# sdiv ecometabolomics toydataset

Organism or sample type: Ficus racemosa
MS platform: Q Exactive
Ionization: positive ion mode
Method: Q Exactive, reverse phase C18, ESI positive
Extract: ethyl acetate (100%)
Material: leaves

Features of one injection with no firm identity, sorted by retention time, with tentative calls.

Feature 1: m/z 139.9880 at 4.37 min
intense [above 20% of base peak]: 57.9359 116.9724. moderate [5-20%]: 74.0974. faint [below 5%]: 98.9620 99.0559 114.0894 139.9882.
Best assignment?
Likely inorganic or metal-containing ion. A better scan would help confirm this. Estimated probability 0.78.

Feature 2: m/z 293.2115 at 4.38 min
intense [above 20% of base peak]: 293.2118 [precursor]. moderate [5-20%]: 55.0551 [C4H7+] 67.0553 [C5H7+] 81.0707 [C6H9+] 91.0549 [C7H7+] 93.0707 [C7H9+] 95.0498 [C6H7O+] 95.0863 [C7H11+] 105.0706 [C8H9+] 107.0861 [C8H11+] 119.0858 [C9H11+] 131.0859 [C10H11+] 133.1015 145.1015 [C11H13+] 151.1124 [C10H15O+] 275.2001. faint [below 5%]: 69.0707 [C5H9+] 79.0551 [C6H7+] 99.0811 [C6H11O+] 109.0653 [C7H9O+] 109.1016 [C8H13+] 121.1016 123.0812 [C8H11O+] 125.0960 [C8H13O+] 135.0804 [C9H11O+] 147.1172 [C11H15+] 149.0968 [C10H13O+] 163.1123 [C11H15O+].
Which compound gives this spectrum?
The ion is C18H29O3+. Class: Fatty Acyls. Estimated probability 1.00.

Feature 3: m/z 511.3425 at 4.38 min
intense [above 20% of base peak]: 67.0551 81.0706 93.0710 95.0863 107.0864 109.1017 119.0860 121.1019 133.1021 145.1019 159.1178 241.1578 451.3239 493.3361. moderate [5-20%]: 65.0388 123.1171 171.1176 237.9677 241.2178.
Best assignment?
Precursor loses C2H4O2 to 451.3239. Tentative formulas, best first: C32H47O5+, score 0.89. Under C32H47O5+: main product ions: 451.3239 C30H43O3+, 241.2178 C15H29O2+, 171.1176 C13H15+, 159.1178 C12H15+, 145.1019 C11H13+, 123.1171 C9H15+, 119.0860 C9H11+, 109.1017 C8H13+, 107.0864 C8H11+, 95.0863 C7H11+, 93.0710 C7H9+, 81.0706 C6H9+, 67.0551 C5H7+, 65.0388 C5H5+. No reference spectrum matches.

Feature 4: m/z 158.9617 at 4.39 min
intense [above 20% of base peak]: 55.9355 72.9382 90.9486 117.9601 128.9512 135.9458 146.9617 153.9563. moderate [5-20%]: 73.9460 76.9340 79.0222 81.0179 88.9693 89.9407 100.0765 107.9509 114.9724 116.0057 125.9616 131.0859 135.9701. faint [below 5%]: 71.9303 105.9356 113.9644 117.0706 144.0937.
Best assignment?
Likely inorganic or metal-containing ion. Estimated probability 0.80.

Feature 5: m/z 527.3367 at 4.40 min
intense [above 20% of base peak]: 509.3281 [C32H45O5+] 527.3374 [precursor]. moderate [5-20%]: 81.0706 [C6H9+] 93.0706 [C7H9+] 95.0863 [C7H11+] 97.0661 [C6H9O+] 107.0862 [C8H11+] 109.1019 [C8H13+] 119.0859 [C9H11+] 121.1018 123.0805 [C8H11O+] 131.0859 [C10H11+] 145.1013 [C11H13+] 159.1166 [C12H15+] 173.1331 [C13H17+] 327.1973 [C21H27O3+] 409.4268 449.3068 [C30H41O3+] 467.2708 467.3259. faint [below 5%]: 67.0555 [C5H7+] 69.0708 [C5H9+] 83.0865 [C6H11+] 125.0969 [C8H13O+] 133.1016 149.1328 [C11H17+] 197.1345 241.1971 [C18H25+].
Which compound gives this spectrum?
Ion formula probably C32H47O6+. A better scan would help confirm this. Estimated probability 0.87.

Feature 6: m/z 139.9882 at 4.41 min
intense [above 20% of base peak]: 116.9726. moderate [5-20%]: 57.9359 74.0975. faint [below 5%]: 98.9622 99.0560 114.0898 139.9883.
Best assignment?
Likely inorganic or metal-containing ion. A better scan would help confirm this. Estimated probability 0.69.

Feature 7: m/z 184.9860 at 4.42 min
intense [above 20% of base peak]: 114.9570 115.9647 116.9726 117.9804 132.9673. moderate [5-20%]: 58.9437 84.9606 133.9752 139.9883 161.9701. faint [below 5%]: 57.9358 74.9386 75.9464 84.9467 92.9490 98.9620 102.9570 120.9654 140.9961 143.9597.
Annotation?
Likely inorganic or metal-containing ion. Estimated probability 0.80.

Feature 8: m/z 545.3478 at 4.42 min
intense [above 20% of base peak]: 545.3465 [precursor]. moderate [5-20%]: 93.0708 [C7H9+] 95.0860 [C7H11+] 105.0702 [C8H9+] 107.0861 [C8H11+] 109.0656 [C7H9O+] 109.1019 [C8H13+] 119.0861 [C9H11+] 121.1020 125.0957 [C8H13O+] 133.1014 145.1013 [C11H13+] 147.1177 [C11H15+] 159.1171 [C12H15+] 161.1325 [C12H17+] 217.7629 256.2170 261.1472 327.3559 345.2037 467.3168 [C30H43O4+] 485.3287 [C30H45O5+] 509.3275 [C32H45O5+] 527.3356. faint [below 5%]: 59.0500 [C3H7O+] 67.0551 [C5H7+].
What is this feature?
Ion formula probably C32H49O7+. Estimated probability 0.85.

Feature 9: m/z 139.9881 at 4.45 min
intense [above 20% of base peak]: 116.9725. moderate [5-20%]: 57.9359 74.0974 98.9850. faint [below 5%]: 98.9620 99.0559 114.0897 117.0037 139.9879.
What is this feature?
Likely inorganic or metal-containing ion. A better scan would help confirm this. Estimated probability 0.78.

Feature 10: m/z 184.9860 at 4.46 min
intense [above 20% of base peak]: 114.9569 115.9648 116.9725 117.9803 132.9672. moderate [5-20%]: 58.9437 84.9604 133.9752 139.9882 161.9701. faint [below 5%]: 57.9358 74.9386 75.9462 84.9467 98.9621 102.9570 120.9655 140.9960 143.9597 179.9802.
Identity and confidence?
Likely inorganic or metal-containing ion. Estimated probability 0.80.

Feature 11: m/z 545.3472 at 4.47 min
intense [above 20% of base peak]: 527.3352 545.3500 [precursor]. moderate [5-20%]: 93.0709 [C7H9+] 95.0862 [C7H11+] 107.0858 [C8H11+] 109.1020 [C8H13+] 121.1020 133.1021 145.1018 [C11H13+] 147.1177 [C11H15+] 429.2625 509.3269 [C32H45O5+]. faint [below 5%]: 53.0336 65.0563 109.0652 [C7H9O+] 119.0849 140.1450 159.1174 [C12H15+] 161.1335 [C12H17+] 171.1176 [C13H15+] 187.1465 199.1501 245.1170 403.2403 467.3194.
Identity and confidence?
Ion formula probably C32H49O7+. Estimated probability 0.70.
Chance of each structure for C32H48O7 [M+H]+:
  CC(=O)OC1CCC2(C)C(CC(O)C3(C)C2C(=O)C=C2C4C(C)C(C)CC(O)C4(C)CCC23C)C1(C)C(=O)O (0.09)
  CC(=O)OC1CCC2(C)C(CC(O)C3(C)C2C(=O)C=C2C4C(C)C(C)CCC4(C)CC(O)C23C)C1(C)C(=O)O (0.05)
  CC1(C(=O)O)CCC2(C)CCC3(C)C(=CC(=O)C4C5(C)CCC(O)C(C)(COCC(=O)O)C5CCC43C)C2C1 (0.04)
  other (0.82)

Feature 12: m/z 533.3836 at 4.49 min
intense [above 20% of base peak]: 95.0861 [C7H11+] 107.0860 [C8H11+] 109.1017 [C8H13+] 121.1019 437.3393 455.3525 [C30H47O3+] 473.3625 497.3635 [C32H49O4+] 515.3742 [C32H51O5+] 533.3829 [precursor]. moderate [5-20%]: 71.0502 [C4H7O+] 81.0706 [C6H9+] 93.0705 [C7H9+] 105.0704 [C8H9+] 119.0859 [C9H11+] 123.1168 [C9H15+] 133.1014 135.1172 [C10H15+] 145.1014 [C11H13+] 147.1168 [C11H15+] 149.0958 [C10H13O+] 161.1332 [C12H17+] 173.1327 [C13H17+] 187.1481 [C14H19+] 189.1645 [C14H21+] 215.1433 [C15H19O+] 378.9912 419.3317 [C30H43O+].
Annotation?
C32H53O6+; most likely C32H52O6 as [M+H]+. No structure assigned. Estimated probability 0.87.

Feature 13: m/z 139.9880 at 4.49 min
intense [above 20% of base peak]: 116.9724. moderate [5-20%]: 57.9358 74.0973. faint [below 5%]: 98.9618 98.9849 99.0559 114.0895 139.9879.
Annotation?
Likely inorganic or metal-containing ion. Estimated probability 0.80.

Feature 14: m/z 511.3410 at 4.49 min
intense [above 20% of base peak]: 511.3447 [precursor]. moderate [5-20%]: 109.1016 [C8H13+] 121.1017 185.1326 [C14H17+] 451.2756 493.3308. faint [below 5%]: 54.9102 69.0708 [C5H9+] 105.0702 [C8H9+] 107.0863 [C8H11+] 119.0858 [C9H11+] 123.1172 [C9H15+] 124.1092 133.1014 145.1017 [C11H13+] 147.1169 [C11H15+] 155.1405 173.1327 [C13H17+] 199.1113 204.9180 243.1384 [C16H19O2+] 416.9411 451.3282.
Best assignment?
The ion is C32H47O5+. A better scan would help confirm this. Estimated probability 0.97.

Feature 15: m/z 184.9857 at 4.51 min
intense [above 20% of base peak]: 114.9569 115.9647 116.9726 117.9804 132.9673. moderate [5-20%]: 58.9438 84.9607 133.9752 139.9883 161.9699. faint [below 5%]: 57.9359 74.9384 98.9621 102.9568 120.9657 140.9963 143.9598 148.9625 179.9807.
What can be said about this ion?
Likely inorganic or metal-containing ion. Estimated probability 0.80.

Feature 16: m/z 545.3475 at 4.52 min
intense [above 20% of base peak]: 527.3386 [C32H47O6+] 545.3495 [precursor]. moderate [5-20%]: 81.0708 [C6H9+] 93.0707 [C7H9+] 95.0864 [C7H11+] 105.0707 [C8H9+] 107.0862 [C8H11+] 109.1020 [C8H13+] 119.0862 [C9H11+] 121.1019 123.0811 [C8H11O+] 123.1176 [C9H15+] 133.1017 135.1174 [C10H15+] 145.1016 [C11H13+] 147.1174 [C11H15+] 149.0960 [C10H13O+] 159.1179 [C12H15+] 173.1326 [C13H17+] 187.1485 [C14H19+] 261.1472 429.2630 467.3168 [C30H43O4+] 485.3245. faint [below 5%]: 161.0965 [C11H13O+] 161.1331 [C12H17+] 185.1341 [C14H17+] 509.3233.
Annotation?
Ion formula probably C32H49O7+. A better scan would help confirm this. Estimated probability 0.83.

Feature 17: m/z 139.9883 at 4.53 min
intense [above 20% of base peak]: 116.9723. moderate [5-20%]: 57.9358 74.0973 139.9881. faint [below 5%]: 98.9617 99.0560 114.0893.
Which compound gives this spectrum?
Likely inorganic or metal-containing ion. A better scan would help confirm this. Estimated probability 0.69.

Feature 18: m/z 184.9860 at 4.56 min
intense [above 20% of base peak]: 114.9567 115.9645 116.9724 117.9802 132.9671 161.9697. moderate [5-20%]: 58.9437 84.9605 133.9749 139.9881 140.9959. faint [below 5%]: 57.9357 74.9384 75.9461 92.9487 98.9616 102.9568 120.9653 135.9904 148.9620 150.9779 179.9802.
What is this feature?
Likely inorganic or metal-containing ion. Estimated probability 0.80.

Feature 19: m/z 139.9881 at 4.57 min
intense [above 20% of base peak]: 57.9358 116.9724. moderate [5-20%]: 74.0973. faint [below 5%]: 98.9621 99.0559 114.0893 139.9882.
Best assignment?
Likely inorganic or metal-containing ion. A better scan would help confirm this. Estimated probability 0.78.
